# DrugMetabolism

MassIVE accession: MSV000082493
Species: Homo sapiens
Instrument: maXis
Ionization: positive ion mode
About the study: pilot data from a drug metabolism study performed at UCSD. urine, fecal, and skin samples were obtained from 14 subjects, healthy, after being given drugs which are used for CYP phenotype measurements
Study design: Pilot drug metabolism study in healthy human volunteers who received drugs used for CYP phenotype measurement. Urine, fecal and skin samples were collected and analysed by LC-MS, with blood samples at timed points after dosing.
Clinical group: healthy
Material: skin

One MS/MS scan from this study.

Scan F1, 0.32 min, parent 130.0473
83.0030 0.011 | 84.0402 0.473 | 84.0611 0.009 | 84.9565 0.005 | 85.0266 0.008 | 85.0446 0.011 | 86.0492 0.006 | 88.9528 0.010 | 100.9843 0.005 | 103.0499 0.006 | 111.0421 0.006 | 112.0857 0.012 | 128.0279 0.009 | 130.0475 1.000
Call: Ion formula probably C3H9NNaO3+. This scan alone may not settle the call. (p = 0.87).
Fragment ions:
130.0475 C3H9NNaO3+ (precursor)
84.0402 C2H7NNaO+
